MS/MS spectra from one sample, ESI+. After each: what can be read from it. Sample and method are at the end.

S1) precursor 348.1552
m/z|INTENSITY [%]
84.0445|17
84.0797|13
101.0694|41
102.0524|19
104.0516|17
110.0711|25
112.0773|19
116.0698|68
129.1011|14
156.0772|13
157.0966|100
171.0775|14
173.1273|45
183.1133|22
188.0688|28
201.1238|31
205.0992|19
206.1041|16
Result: Tentative composition C17H22N3O5+. Observed at 2.1 min.

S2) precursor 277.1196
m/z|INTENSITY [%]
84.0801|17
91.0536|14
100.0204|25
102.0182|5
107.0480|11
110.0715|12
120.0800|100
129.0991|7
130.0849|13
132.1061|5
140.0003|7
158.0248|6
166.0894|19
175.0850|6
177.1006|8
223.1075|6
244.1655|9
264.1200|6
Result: Likely formula C14H16N2O4 ([M+H]+, ion C14H17N2O4+). A better scan would help confirm this. Observed at 2.1 min.

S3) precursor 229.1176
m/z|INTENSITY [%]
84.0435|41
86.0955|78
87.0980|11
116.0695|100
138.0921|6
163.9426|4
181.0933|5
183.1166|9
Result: Likely formula C10H16N2O4 ([M+H]+, ion C10H17N2O4+). A better scan would help confirm this. Observed at 2.1 min.
Chance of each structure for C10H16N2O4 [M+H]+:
0.22 Pyroglutamylvaline, CC(C)C(NC(=O)C1CCC(=O)N1)C(=O)O
0.78 something else

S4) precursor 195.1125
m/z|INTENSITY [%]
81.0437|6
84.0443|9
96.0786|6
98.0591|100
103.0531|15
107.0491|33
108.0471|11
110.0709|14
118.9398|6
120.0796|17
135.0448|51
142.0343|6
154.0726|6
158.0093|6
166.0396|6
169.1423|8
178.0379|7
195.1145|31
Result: Mass differences fit C2H5NO2 to 120.0796. Ion formula C10H15N2O2+; adduct and structure open. A better scan would help confirm this. Observed at 2.1 min.

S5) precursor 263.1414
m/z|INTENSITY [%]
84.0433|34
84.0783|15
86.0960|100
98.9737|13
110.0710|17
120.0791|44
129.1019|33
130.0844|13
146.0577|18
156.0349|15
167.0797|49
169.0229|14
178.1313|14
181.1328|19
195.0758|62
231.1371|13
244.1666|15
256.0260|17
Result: Ion formula C11H23N2O3S+; adduct and structure open. A better scan would help confirm this. Much of the strong signal is not assigned to this ion. Observed at 2.1 min.

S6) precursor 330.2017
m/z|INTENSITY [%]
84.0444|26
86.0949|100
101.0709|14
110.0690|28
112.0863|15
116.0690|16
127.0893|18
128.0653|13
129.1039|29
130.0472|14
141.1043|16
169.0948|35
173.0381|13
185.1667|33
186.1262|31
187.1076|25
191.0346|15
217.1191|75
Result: Tentative composition C15H28N3O5+. Much of the strong signal is not assigned to this ion. Observed at 2.1 min.

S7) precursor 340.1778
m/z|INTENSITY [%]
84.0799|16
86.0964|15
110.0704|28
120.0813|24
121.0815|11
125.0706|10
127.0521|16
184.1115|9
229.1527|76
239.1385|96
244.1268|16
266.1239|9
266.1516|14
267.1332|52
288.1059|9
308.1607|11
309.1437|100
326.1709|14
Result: Tentative composition C18H22N5O2+. A better scan would help confirm this. Observed at 2.2 min.

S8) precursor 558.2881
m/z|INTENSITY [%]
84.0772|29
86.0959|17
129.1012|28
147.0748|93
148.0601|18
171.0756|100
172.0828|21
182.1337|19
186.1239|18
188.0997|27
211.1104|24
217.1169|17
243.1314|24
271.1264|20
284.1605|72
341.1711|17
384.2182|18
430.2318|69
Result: Likely formula C23H39N7O9 ([M+H]+, ion C23H40N7O9+). Class: Carboxylic acids and derivatives. A better scan would help confirm this. Observed at 2.2 min.

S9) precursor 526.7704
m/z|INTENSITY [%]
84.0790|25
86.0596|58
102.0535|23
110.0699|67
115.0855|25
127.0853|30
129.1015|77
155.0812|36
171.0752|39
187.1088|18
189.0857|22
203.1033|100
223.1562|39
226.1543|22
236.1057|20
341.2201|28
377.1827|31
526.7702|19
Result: Low-mass fragments fit 86.0596 C4H8NO+. Observed at 2.2 min.

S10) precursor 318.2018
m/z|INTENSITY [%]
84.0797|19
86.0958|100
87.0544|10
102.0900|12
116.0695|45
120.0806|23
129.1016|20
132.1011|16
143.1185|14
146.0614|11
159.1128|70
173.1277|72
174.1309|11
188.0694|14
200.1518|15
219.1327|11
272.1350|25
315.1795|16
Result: Likely formula C14H27N3O5 ([M+H]+, ion C14H28N3O5+). Observed at 2.4 min.
Chance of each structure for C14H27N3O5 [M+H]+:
0.19 Ser-Ile-Val, CCC(C)C(NC(=O)C(N)CO)C(=O)NC(C(=O)O)C(C)C
0.12 Leu-Ser-Val, CC(C)CC(N)C(=O)NC(CO)C(=O)NC(C(=O)O)C(C)C
0.11 Ser-Val-Ile, CCC(C)C(NC(=O)C(NC(=O)C(N)CO)C(C)C)C(=O)O
0.09 Ile-Ser-Val, CCC(C)C(N)C(=O)NC(CO)C(=O)NC(C(=O)O)C(C)C
0.05 Ser-Leu-Val, CC(C)CC(NC(=O)C(N)CO)C(=O)NC(C(=O)O)C(C)C
0.44 something else

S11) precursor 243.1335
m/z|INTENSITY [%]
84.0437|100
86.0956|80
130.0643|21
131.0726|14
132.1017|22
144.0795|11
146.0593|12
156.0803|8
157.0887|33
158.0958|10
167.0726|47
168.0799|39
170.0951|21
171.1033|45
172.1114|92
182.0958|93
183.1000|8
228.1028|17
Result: Ion formula C11H19N2O4+; adduct and structure open. A better scan would help confirm this. Much of the strong signal is not assigned to this ion. Observed at 2.5 min.

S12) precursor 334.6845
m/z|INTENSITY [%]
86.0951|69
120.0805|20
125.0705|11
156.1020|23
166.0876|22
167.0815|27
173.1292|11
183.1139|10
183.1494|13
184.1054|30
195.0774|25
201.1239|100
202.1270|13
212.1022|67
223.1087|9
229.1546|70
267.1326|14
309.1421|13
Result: Low-mass fragments fit 120.0805 C8H10N+. Observed at 2.6 min.

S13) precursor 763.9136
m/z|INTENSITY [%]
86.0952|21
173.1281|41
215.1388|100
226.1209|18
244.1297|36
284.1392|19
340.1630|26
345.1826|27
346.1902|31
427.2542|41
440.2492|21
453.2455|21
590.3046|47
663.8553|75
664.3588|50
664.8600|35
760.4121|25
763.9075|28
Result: Unassigned. Observed at 2.8 min.

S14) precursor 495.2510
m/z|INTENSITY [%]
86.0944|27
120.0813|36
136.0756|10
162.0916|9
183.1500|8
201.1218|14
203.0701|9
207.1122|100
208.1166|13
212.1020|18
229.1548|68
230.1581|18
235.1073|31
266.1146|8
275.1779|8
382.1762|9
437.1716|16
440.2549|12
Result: Low-mass fragments fit 120.0813 C8H10N+. Observed at 2.8 min.

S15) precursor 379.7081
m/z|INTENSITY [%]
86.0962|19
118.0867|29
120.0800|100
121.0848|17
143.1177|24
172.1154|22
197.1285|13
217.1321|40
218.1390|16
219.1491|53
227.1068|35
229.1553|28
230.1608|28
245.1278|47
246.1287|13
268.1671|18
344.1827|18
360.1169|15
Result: Low-mass fragments fit 120.0800 C8H10N+, 118.0867 C5H12NO2+, 86.0962 C5H12N+. Observed at 2.8 min.

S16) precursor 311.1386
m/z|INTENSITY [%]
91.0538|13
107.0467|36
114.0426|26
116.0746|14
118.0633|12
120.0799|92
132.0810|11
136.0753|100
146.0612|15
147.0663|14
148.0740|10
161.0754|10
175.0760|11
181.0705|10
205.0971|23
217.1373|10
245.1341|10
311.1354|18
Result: Likely formula C18H18N2O3 ([M+H]+, ion C18H19N2O3+). Observed at 2.8 min.
Chance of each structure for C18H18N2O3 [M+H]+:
0.22 cyclo(L-Tyr-Phe), O=C1NC(Cc2ccc(O)cc2)C(=O)NC1Cc1ccccc1
0.78 something else

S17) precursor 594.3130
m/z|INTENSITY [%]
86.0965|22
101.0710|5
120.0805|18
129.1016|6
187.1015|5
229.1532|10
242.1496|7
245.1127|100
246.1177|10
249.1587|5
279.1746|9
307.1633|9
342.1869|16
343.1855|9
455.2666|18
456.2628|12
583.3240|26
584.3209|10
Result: Low-mass fragments fit 120.0805 C8H10N+, 86.0965 C5H12N+. Observed at 2.8 min.

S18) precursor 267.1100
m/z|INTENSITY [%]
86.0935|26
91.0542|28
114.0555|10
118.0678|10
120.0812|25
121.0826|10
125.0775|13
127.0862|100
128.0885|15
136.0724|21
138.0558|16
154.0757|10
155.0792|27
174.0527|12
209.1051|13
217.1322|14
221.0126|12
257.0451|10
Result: Likely formula C11H14N4O4 ([M+H]+, ion C11H15N4O4+). A better scan would help confirm this. Observed at 2.8 min.

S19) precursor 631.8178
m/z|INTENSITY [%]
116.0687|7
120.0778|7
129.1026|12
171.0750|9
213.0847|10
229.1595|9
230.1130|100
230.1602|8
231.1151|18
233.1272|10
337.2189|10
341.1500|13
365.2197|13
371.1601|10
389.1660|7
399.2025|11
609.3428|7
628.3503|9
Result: Low-mass fragments fit 129.1026 C6H13N2O+. Observed at 2.8 min.

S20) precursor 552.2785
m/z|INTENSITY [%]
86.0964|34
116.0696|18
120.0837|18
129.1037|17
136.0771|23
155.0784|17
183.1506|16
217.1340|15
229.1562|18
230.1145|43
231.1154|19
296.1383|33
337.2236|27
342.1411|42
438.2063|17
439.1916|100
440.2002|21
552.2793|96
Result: Ion formula C27H39N5NaO6+; adduct and structure open. Observed at 2.8 min.

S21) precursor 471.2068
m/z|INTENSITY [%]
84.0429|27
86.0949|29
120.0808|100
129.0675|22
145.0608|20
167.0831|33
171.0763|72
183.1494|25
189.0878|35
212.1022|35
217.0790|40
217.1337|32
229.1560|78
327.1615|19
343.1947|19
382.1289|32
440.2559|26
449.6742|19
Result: Low-mass fragments fit 171.0763 C7H11N2O3+, 145.0608 C5H9N2O3+, 120.0808 C8H10N+. Observed at 2.8 min.

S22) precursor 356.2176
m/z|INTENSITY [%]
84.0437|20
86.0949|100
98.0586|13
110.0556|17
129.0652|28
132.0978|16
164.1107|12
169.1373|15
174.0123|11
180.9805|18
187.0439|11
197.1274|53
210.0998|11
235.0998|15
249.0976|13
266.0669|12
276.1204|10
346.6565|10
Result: Tentative composition C17H30N3O5+. Much of the strong signal is not assigned to this ion. Observed at 2.9 min.

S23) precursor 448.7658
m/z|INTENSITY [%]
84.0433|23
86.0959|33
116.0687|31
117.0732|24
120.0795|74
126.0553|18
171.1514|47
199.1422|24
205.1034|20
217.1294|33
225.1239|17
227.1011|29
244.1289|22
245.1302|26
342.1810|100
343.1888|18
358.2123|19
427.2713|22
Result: Low-mass fragments fit 126.0553 C6H8NO2+, 86.0959 C5H12N+. Observed at 2.9 min.

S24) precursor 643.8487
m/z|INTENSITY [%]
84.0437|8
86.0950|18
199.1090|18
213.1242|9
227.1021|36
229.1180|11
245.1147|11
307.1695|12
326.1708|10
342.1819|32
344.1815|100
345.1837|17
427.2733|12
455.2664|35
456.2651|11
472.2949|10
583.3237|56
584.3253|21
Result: Low-mass fragments fit 84.0437 C4H6NO+. Observed at 3.0 min.

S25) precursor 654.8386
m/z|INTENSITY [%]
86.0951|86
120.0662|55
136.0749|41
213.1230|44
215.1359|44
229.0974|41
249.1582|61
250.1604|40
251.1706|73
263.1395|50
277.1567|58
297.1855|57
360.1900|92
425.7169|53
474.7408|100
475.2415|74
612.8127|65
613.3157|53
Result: Low-mass fragments fit 120.0662 C4H10NO3+. Observed at 3.0 min.

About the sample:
Source given for the study: multiple bacteria species
MS platform: maXis
Study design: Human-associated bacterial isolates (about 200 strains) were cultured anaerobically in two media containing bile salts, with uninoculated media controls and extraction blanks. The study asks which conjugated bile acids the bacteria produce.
Extract: methanol
Strain: Porphyromonas sp. KLE1280
Method: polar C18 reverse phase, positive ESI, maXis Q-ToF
Time: 72 h anaerobic incubation
Medium: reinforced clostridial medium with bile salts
Material: bacterial culture
Data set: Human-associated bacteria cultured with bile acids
